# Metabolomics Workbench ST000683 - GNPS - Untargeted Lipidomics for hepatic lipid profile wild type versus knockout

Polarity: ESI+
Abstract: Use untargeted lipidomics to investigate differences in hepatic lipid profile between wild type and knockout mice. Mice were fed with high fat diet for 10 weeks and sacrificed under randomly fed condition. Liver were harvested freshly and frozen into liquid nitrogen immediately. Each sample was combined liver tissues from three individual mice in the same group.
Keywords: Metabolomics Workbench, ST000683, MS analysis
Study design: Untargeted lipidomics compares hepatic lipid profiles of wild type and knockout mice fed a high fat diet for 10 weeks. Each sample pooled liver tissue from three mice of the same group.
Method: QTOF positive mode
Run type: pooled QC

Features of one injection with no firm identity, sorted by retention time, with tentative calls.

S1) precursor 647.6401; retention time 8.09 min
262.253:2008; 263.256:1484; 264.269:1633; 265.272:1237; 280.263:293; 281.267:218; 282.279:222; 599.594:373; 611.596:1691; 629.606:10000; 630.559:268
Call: Formula candidates: C42H83N2O2+ (score 0.37, explains 64%). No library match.

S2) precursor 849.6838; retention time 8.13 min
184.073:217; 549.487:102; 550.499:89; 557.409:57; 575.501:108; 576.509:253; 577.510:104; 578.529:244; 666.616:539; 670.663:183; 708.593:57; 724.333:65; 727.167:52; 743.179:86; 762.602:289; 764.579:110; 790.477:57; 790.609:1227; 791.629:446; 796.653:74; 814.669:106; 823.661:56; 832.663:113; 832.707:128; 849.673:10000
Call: A weak lead: SM 43:2;O2, C48H95N2O6P, [M+Na]+. Confidence 0.51.
Annotated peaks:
- 790.609 C45H86NNaO6P+ (loss of C3H9N)
- 791.629 C46H89NaO6P+ (loss of C2H6N2)
- 823.661 C46H93N2NaO6P+ (loss of C2H2)
- 849.673 C48H95N2NaO6P+ precursor

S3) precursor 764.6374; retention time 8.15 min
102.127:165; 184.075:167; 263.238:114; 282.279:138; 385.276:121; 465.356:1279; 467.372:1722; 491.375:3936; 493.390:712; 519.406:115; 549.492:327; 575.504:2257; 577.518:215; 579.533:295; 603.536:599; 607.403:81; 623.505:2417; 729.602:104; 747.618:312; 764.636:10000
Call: No confident formula. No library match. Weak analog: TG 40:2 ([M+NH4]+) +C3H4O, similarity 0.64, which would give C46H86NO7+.

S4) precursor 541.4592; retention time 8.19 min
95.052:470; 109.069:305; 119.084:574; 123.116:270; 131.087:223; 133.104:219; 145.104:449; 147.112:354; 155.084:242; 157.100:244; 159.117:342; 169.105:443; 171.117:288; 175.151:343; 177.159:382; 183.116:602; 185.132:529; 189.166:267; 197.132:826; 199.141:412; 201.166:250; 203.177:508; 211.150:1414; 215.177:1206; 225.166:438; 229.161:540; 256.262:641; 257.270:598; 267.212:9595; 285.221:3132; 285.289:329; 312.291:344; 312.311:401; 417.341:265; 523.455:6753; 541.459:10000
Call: Tentative composition C36H61O3+. Confidence 0.54.
Annotated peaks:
- 119.084 C9H11+
- 183.116 C14H15+
- 185.132 C14H17+
- 197.132 C15H17+
- 229.161 C16H21O+
- 267.212 C20H27+
- 285.221 C20H29O+
- 523.455 C36H59O2+ (loss of H2O)
- 541.459 C36H61O3+ precursor

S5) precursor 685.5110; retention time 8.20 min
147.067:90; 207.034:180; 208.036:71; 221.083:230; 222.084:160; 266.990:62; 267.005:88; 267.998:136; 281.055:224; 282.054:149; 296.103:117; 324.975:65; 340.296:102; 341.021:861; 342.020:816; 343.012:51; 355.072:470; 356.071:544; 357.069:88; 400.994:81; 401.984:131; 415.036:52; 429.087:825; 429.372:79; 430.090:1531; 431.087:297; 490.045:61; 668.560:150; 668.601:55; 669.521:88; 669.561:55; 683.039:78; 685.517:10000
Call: Reads as siloxane background ion. Confidence 0.95.

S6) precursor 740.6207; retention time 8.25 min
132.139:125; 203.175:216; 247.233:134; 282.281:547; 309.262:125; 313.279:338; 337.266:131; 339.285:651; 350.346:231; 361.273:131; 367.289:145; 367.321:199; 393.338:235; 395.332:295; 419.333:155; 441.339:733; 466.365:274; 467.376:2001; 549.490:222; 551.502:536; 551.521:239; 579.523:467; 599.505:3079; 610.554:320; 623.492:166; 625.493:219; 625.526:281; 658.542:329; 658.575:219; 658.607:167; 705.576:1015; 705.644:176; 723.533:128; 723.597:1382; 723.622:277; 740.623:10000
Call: Neutral losses: NH3 to 723.597. Formula candidates: C47H82NO5+ (score 0.45, explains 91%). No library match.

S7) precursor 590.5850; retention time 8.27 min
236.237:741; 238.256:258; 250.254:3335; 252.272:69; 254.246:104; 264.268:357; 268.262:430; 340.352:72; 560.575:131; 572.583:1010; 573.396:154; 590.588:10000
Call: A weak lead: Cer 39:1;O2, C39H77NO3, [M+H-H2O]+. Confidence 0.54.
Annotated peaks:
- 236.237 C16H30N+
- 250.254 C17H32N+
- 264.268 C18H34N+
- 268.262 C17H34NO+
- 590.588 C39H76NO2+ precursor

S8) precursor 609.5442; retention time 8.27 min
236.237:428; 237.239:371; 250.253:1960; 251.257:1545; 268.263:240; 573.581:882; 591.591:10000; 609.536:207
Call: Tentative composition C38H73O5+. Some main peaks are unassigned, so the spectrum may be mixed.

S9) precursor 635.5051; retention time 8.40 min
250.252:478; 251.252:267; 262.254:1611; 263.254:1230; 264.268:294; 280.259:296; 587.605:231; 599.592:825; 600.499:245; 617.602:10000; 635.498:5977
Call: Tentative composition C37H72KO5+. This ion alone may not settle the call. Some main peaks are unassigned, so the spectrum may be mixed.

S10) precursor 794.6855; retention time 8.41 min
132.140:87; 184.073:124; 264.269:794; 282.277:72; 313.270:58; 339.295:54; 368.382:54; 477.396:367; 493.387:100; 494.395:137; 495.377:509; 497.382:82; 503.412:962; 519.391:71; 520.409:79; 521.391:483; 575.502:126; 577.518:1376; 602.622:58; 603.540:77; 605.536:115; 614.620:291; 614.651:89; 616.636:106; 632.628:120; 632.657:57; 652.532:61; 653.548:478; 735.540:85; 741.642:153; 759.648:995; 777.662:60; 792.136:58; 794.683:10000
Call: Tentative composition C48H92NO7+. Confidence 0.54.
Annotated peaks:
- 264.269 C18H34N+
- 477.396 C30H53O4+
- 493.387 C30H53O5+
- 575.502 C37H67O4+
- 577.518 C37H69O4+
- 602.622 C41H80NO+
- 603.540 C39H71O4+
- 605.536 C35H73O7+
- 614.620 C42H80NO+
- 616.636 C42H82NO+
- 741.642 C48H85O5+ (loss of 2 H2O + NH3)
- 759.648 C48H87O6+ (loss of H2O + NH3)
- 777.662 C48H89O7+ (loss of NH3)
- 794.683 C48H92NO7+ precursor

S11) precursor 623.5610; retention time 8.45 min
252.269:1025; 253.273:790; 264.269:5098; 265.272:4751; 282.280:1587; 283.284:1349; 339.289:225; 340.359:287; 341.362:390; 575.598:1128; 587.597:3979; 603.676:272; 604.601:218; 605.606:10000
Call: Tentative composition C39H75O5+. Some main peaks are unassigned, so the spectrum may be mixed.

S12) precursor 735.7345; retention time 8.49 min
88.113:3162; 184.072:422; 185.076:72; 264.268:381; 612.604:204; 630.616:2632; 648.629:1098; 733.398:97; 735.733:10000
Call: Low-mass fragments fit 88.113 C5H14N+. Formula candidates: C47H95N2O3+ (score 0.17, explains 53%). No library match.

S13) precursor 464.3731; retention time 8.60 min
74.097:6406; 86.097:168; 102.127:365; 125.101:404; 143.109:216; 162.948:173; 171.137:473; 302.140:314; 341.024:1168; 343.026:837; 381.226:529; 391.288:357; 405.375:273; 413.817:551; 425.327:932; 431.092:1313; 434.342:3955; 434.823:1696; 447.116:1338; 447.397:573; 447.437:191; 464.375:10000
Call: Tentative composition C28H50NO4+. A better scan would help confirm this. Confidence 0.71.
Annotated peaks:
- 74.097 C4H12N+
- 102.127 C6H16N+
- 391.288 C24H39O4+ (loss of C4H11N)
- 405.375 C27H49O2+ (loss of CHNO2)
- 464.375 C28H50NO4+ precursor

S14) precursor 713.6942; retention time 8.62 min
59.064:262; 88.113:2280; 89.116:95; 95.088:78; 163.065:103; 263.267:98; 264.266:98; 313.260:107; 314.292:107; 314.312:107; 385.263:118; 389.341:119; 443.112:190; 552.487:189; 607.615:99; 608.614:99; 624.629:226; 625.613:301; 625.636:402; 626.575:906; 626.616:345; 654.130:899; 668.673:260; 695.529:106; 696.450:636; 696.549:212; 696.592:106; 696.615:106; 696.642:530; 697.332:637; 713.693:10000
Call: Neutral losses: CH3NO to 668.673. Low-mass fragments fit 88.113 C5H14N+. No confident formula. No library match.

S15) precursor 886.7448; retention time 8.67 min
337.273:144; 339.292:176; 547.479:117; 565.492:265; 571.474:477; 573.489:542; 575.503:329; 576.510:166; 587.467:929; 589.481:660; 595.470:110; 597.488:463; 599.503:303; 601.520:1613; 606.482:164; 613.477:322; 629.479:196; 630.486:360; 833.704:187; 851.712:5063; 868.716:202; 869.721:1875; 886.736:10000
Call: Neutral losses: NH3 to 869.721, H2O + NH3 to 851.712. No confident formula. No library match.

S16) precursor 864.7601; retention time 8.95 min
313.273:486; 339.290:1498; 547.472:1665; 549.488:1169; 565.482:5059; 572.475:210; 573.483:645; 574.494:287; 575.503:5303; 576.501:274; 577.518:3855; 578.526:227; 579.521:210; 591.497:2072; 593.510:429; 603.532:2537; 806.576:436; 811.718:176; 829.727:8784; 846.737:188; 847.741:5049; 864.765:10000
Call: Likely formula C53H98O7 ([M+NH4]+, ion C53H102NO7+). Class: Glycerolipids. Confidence 0.85.
Annotated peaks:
- 313.273 C19H37O3+
- 339.290 C21H39O3+
- 547.472 C35H63O4+
- 549.488 C35H65O4+
- 565.482 C35H65O5+
- 575.503 C37H67O4+
- 577.518 C37H69O4+
- 591.497 C37H67O5+
- 593.510 C37H69O5+
- 603.532 C39H71O4+
- 829.727 C53H97O6+ (loss of H2O + NH3)
- 847.741 C53H99O7+ (loss of NH3)
- 864.765 C53H102NO7+ precursor
